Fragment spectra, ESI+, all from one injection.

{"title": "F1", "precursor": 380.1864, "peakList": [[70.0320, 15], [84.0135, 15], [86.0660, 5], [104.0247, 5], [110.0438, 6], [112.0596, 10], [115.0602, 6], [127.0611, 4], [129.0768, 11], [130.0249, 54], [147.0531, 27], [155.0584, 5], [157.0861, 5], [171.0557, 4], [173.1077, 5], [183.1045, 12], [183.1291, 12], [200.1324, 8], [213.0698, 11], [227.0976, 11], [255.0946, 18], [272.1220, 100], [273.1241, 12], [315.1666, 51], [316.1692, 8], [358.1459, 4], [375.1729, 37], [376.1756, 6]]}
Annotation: Small ions: 173.1077 C11H13N2+, 157.0861 C8H13O3+. Retention 142 s.

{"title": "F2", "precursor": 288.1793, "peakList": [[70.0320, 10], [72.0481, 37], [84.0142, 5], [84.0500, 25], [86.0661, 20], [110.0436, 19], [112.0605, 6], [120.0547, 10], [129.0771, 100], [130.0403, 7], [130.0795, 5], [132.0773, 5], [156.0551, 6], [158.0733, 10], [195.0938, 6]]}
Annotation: Unassigned. Retention 140 s.

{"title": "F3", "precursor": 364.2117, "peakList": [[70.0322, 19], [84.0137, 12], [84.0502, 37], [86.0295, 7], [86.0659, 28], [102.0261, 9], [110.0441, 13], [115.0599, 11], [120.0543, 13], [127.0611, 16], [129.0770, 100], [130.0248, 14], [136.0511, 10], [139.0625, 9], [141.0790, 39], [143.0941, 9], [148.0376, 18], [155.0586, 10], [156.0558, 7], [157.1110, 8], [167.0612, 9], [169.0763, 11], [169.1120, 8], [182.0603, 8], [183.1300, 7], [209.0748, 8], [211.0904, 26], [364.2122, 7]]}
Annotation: Small ions: 169.0763 C11H9N2+, 156.0558 C9H6N3+. Retention 140 s.

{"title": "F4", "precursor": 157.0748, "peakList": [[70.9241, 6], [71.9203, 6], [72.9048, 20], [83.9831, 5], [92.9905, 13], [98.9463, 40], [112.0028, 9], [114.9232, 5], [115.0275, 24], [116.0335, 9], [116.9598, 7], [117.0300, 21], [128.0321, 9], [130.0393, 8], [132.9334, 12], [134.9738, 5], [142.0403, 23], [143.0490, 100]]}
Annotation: Losses from the precursor: C3H6 to 115.0275. Retention 134 s.

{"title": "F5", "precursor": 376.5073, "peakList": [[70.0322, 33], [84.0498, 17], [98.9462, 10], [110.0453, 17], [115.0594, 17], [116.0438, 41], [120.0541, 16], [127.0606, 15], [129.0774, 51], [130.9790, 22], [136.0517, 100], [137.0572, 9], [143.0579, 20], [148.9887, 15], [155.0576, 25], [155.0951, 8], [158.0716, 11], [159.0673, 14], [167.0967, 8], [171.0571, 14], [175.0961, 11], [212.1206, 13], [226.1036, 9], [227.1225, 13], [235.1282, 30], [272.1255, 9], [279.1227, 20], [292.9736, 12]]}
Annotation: Likely inorganic or metal-containing ion. A better scan would help confirm this. (p = 0.78). Retention 116 s.

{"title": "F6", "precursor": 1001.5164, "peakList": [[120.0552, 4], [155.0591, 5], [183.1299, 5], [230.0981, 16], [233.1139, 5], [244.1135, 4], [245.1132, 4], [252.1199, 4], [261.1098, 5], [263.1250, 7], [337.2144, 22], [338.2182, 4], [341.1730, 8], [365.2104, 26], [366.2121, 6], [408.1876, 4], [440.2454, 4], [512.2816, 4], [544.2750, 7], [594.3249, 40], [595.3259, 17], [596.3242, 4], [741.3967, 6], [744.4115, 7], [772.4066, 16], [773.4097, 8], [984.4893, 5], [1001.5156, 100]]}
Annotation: Losses from the precursor: NH3 to 984.4893. Retention 191 s.

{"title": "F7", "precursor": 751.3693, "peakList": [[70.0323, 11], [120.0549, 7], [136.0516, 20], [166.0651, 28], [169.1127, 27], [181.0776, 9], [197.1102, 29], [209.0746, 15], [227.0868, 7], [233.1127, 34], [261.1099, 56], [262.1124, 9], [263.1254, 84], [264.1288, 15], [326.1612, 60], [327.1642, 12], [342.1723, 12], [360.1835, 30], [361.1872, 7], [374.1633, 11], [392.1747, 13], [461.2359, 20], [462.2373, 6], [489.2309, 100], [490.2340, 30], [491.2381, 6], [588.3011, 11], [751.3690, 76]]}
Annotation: Best ion formula, uncertain: C38H51N6O10+. The call may need more than this one scan. (p = 0.58). Retention 183 s.
Ranked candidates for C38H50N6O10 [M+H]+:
CC(C)C(NC(=O)C1CCCN1C(=O)C(N)Cc1ccc(O)cc1)C(=O)NC(CCC(=O)O)C(=O)N1CCCC1C(=O)NC(Cc1ccccc1)C(=O)O 42%
other 58%
Peak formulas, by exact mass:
136.0516 = C8H8O2+•
166.0651 = C12H8N+
227.0868 = C6H15N2O7+
233.1127 = C9H17N2O5+
261.1099 = C11H13N6O2+
263.1254 = C11H15N6O2+
326.1612 = C17H20N5O2+
342.1723 = C21H20N5+
360.1835 = C23H24N2O2+•
461.2359 = C18H33N6O8+
489.2309 = C19H33N6O9+
588.3011 = C29H42N5O8+ (C9H9NO2 lost)
751.3690 = C38H51N6O10+ (precursor)

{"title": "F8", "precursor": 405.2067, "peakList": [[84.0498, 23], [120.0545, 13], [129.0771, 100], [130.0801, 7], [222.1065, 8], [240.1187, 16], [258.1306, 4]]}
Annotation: Reads as magnesium adduct ion (MgC14H34N2O8Na+). (p = 0.58). Retention 128 s.

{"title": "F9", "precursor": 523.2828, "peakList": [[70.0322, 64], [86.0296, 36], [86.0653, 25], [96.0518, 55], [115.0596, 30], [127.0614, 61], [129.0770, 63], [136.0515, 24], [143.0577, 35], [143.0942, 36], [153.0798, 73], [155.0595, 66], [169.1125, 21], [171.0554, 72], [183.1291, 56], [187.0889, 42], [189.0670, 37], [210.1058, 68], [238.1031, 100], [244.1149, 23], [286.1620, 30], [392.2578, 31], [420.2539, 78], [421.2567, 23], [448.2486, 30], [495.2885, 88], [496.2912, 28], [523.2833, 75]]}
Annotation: Losses from the precursor: C2H5NO2 to 448.2486. Retention 137 s.

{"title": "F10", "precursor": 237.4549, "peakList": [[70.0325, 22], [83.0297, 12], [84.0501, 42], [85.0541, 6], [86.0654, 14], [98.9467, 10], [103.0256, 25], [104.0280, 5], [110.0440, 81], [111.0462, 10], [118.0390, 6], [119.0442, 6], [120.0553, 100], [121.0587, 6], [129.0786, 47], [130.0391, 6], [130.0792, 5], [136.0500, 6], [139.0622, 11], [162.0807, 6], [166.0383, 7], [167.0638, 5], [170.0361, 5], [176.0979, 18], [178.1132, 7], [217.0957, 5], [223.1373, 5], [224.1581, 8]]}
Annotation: Unknown. Retention 152 s.

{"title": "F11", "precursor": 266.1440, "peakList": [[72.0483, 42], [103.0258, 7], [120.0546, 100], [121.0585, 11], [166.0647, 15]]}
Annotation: Reads as magnesium adduct ion (MgC13H24NOS+). (p = 0.54). Retention 106 s.

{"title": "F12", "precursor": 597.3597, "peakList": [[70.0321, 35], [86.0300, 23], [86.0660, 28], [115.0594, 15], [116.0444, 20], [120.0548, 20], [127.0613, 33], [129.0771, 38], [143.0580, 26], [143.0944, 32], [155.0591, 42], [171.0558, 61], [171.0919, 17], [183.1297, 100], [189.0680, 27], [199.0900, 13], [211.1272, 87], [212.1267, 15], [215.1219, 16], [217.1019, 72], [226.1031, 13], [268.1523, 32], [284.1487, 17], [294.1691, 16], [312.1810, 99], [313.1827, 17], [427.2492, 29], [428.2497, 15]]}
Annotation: Small ions: 171.0919 C11H11N2+. Retention 164 s.

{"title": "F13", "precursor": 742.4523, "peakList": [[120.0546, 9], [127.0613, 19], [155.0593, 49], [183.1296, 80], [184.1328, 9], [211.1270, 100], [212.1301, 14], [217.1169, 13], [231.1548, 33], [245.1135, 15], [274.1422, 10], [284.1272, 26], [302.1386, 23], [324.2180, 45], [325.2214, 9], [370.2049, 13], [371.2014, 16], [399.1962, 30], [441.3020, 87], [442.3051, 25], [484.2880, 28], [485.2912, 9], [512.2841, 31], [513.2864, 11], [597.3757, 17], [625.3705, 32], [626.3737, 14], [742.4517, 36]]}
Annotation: Best ion formula, uncertain: C38H60N7O8+. The call may need more than this one scan. (p = 0.52). Retention 211 s.
Ranked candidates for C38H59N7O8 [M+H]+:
CCC(C)C(NC(=O)C(NC(=O)C1CCCN1C(=O)C(Cc1ccccc1)NC(=O)C1CCCN1C(=O)CN)C(C)CC)C(=O)NC(C(=O)O)C(C)C 11%
CCC(C)C(NC(=O)C1CCCN1C(=O)C(Cc1ccccc1)NC(=O)C1CCCN1C(=O)CN)C(=O)NC(CC(C)C)C(=O)NC(C(=O)O)C(C)C 6%
other 83%
Peak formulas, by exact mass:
127.0613 = C4H7N4O+
245.1135 = C10H17N2O5+
274.1422 = C14H18N4O2+•
284.1272 = C17H18NO3+
302.1386 = C17H20NO4+
370.2049 = C11H28N7O7+
371.2014 = C26H27O2+
399.1962 = C27H27O3+
484.2880 = C21H38N7O6+
597.3757 = C32H49N6O5+ (C6H11NO3 lost)
625.3705 = C33H49N6O6+ (C5H11NO2 lost)
742.4517 = C38H60N7O8+ (precursor)

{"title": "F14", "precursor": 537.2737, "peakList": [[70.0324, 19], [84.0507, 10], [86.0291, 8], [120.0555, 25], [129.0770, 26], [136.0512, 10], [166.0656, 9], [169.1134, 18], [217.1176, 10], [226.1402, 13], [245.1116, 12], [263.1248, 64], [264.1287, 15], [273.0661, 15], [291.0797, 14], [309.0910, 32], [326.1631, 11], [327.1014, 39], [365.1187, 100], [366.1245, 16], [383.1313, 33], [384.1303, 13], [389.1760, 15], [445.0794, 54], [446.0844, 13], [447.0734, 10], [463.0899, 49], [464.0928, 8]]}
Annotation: Small ions: 166.0656 C12H8N+. Retention 240 s.

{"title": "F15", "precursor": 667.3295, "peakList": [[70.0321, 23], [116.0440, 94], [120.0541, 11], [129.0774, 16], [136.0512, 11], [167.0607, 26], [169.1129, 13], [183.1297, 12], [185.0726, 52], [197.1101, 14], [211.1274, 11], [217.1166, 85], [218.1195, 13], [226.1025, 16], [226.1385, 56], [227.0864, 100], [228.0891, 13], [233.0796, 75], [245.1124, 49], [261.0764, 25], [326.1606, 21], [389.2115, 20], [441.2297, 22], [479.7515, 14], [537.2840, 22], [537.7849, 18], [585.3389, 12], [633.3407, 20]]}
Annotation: Losses from the precursor: H2S to 633.3407. Small ions: 167.0607 C11H7N2+. Retention 185 s.

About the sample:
Source given for the study: Skin microbe isolates
Instrument: impact HD
Study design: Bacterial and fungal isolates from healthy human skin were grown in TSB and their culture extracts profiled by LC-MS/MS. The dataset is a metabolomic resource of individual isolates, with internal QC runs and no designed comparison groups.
Medium: TSB
Extract: SPE HLB, 100% MeOH elution
Material: culture extract of skin isolate
Setting: human skin isolate
Title: Human Skin Microbiome Isolates
Accession: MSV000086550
